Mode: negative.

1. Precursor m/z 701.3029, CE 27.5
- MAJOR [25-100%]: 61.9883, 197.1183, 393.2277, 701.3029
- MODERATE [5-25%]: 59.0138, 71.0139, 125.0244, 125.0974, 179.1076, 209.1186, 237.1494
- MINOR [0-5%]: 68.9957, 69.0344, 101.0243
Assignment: Low-mass fragments fit 125.0974 C8H13O-, 125.0244 C6H5O3-, 59.0138 C2H3O2-.

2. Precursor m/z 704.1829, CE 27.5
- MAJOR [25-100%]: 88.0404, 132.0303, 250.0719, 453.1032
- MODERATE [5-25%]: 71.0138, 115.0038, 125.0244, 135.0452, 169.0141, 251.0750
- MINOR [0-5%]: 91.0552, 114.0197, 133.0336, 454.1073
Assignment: Candidate ion formulas, none certain: C32H34NO17- 0.89. Top candidate: [M-H]- of C32H35NO17. Assuming C32H34NO17-: fragments: 250.0719 C12H12NO5-, 132.0303 C4H6NO4-, 88.0404 C3H6NO2-.

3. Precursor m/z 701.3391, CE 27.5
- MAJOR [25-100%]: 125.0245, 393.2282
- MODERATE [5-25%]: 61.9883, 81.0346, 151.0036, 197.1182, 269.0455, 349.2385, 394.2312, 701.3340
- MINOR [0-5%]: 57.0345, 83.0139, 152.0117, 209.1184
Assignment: Fragments: 393.2282 C22H33O6-, 349.2385 C21H33O4-, 269.0455 C15H9O5-, 197.1182 C11H17O3-, 125.0245 C6H5O3-, 81.0346 C5H5O-. Tentative composition C34H53O15-. Estimated probability 0.81.

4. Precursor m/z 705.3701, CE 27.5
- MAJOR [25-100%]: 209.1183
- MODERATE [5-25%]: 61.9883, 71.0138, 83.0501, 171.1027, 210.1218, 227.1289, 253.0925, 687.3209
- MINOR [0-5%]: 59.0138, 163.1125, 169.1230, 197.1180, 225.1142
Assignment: Peaks explained: 227.1289 C12H19O4-, 209.1183 C12H17O3-. Tentative composition C34H57O15-. Estimated probability 0.51.

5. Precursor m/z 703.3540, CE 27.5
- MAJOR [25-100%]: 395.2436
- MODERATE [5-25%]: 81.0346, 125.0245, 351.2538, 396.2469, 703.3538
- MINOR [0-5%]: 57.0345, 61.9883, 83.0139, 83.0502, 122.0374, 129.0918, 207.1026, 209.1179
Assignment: Low-mass fragments fit 125.0245 C6H5O3-, 81.0346 C5H5O-.

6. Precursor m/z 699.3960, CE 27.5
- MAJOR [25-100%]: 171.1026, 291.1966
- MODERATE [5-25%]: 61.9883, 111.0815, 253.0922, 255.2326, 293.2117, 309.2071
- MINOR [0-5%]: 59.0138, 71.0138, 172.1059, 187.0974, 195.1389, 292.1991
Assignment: Main product ions: 309.2071 C18H29O4-, 293.2117 C18H29O3-, 291.1966 C18H27O3-, 171.1026 C9H15O3-. Tentative composition C36H59O13-. Estimated probability 0.83.

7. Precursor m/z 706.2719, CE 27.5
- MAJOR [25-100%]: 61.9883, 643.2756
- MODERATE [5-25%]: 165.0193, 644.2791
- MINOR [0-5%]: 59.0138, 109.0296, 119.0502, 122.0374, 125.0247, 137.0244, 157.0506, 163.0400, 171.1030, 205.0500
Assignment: Candidate ion formulas, none certain: C34H44NO15- 0.77. Assuming C34H44NO15-: assigned ions: 165.0193 C8H5O4-, 137.0244 C7H5O3-.

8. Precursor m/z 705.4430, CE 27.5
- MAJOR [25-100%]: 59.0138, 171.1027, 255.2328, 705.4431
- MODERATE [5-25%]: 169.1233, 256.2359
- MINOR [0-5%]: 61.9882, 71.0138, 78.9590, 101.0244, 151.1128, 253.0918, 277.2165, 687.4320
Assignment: Peaks explained: 255.2328 C16H31O2-, 171.1027 C9H15O3-, 169.1233 C10H17O2-, 59.0138 C2H3O2-. Tentative composition C36H65O13-. Estimated probability 0.51.

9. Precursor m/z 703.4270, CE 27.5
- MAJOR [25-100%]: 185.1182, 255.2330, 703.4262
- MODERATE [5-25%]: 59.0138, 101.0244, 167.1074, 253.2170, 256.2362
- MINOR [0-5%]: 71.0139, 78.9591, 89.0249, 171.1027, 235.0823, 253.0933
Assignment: Candidate ion formulas, none certain: C36H63O13- 0.84. Assuming C36H63O13-: fragments: 255.2330 C16H31O2-, 185.1182 C10H17O3-, 167.1074 C10H15O2-, 59.0138 C2H3O2-.

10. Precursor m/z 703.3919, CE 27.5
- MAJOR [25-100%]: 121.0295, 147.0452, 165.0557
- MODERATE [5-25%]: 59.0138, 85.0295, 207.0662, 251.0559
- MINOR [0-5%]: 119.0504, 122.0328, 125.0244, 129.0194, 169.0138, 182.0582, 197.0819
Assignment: Candidate ion formulas, none certain: C35H59O14- 0.88. Assuming C35H59O14-: fragments: 207.0662 C11H11O4-, 165.0557 C9H9O3-, 147.0452 C9H7O2-, 121.0295 C7H5O2-.

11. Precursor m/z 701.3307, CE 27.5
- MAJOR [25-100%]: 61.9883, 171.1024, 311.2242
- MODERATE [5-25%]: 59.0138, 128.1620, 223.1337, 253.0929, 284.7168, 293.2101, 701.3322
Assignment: Low-mass fragments fit 59.0138 C2H3O2-. Candidate ion formulas, none certain: C40H44F3N4O4- 0.49.

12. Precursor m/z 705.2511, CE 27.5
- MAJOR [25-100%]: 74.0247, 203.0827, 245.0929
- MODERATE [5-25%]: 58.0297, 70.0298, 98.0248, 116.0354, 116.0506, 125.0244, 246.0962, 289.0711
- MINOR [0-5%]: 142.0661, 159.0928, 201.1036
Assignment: Low-mass fragments fit 116.0506 C8H6N-, 116.0354 C4H6NO3-, 74.0247 C2H4NO2-. Commonly read as 74.0247 (glycinate), though other structures fit. Candidate ion formulas, none certain: C25H45N4O17S- 0.14.

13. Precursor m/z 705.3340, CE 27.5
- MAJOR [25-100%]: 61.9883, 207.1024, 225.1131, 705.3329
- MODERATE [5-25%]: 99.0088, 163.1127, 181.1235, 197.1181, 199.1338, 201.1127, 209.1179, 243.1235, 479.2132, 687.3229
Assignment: Losses from the precursor: H2O to 687.3229. Low-mass fragments fit 163.1127 C11H15O-, 99.0088 C4H3O3-. Candidate ion formulas, none certain: C46H45N2O5- 0.11.

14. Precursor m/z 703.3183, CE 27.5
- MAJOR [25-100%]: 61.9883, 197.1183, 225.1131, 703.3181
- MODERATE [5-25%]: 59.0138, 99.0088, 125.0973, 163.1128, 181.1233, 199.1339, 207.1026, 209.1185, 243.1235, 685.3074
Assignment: Losses from the precursor: H2O to 685.3074. Fragment formulas: 225.1131 C12H17O4-, 207.1026 C12H15O3-, 197.1183 C11H17O3-, 99.0088 C4H3O3-. Tentative composition C33H51O16-. Estimated probability 0.81.

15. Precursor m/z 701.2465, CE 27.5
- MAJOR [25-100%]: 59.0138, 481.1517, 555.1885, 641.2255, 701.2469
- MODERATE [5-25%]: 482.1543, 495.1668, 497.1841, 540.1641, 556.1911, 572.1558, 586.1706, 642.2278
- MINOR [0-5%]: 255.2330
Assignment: Losses from the precursor: C2H4O2 to 641.2255, C6H10O4 to 555.1885. Low-mass fragments fit 59.0138 C2H3O2-. Candidate ion formulas, none certain: C34H39F2N4O8S- 0.81. Top candidate: [M-H]- of C34H40F2N4O8S.

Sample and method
Study organism: Saraca dives
Acquired on: Q Exactive
Data set: Reference metabolome of Saraca dives, several tissues, redundant spectra removed
